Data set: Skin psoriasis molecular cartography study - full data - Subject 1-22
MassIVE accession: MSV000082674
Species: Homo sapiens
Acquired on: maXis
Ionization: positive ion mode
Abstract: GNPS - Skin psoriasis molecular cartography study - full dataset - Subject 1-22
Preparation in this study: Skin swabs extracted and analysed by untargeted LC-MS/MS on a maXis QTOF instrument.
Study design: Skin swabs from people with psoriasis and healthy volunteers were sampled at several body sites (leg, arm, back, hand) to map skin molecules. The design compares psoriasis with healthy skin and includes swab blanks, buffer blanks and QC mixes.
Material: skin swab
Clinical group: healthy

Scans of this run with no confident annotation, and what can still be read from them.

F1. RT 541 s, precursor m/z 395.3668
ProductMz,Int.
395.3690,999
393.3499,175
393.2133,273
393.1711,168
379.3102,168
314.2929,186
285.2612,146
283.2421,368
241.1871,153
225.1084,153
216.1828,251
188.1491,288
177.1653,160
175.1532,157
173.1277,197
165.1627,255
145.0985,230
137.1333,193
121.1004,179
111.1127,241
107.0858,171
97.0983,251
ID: Best ion formula, uncertain: C29H47+. Much of the strong signal is not assigned to this ion.

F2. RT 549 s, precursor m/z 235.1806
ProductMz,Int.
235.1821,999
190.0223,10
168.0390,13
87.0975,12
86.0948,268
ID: Ion formula C14H23N2O+; adduct and structure open. A better scan would help confirm this.

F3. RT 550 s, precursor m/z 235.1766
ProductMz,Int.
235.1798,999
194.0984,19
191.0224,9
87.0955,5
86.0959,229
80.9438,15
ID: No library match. Formula candidates: C9H23N4O3+ 0.09. Small ions: 86.0959 C5H12N+.

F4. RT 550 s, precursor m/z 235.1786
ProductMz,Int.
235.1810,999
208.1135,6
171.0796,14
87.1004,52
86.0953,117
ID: Ion C14H23N2O+, likely [M+H]+ of C14H22N2O; structure open. A better scan would help confirm this.
Fragment ions: m/z 235.1810 C14H23N2O+ precursor; m/z 86.0953 C5H12N+

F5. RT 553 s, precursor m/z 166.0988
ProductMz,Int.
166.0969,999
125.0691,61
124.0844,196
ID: Best ion formula, uncertain: C8H12N3O+. A better scan would help confirm this.

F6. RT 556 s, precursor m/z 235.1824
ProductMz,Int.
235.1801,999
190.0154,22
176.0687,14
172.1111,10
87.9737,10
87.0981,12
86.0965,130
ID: Ion C14H23N2O+, likely [M+H]+ of C14H22N2O; structure open.
Fragment ions: m/z 235.1801 C14H23N2O+ precursor; m/z 172.1111 C12H14N+ (C2H9NO lost); m/z 86.0965 C5H12N+

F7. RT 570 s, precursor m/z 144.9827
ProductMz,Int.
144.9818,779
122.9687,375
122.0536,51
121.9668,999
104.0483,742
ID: Best ion formula, uncertain: C5H2N2NaS+. Much of the strong signal is not assigned to this ion.

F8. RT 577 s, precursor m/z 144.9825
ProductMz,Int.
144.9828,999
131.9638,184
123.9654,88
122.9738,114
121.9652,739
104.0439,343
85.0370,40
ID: Best ion formula, uncertain: C2H7ClO3P+. A better scan would help confirm this. Much of the strong signal is not assigned to this ion.

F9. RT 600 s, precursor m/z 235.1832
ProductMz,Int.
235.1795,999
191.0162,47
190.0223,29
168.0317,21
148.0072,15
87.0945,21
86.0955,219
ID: Best ion formula, uncertain: C14H23N2O+.
Fragment ions: m/z 235.1795 C14H23N2O+ precursor; m/z 86.0955 C5H12N+
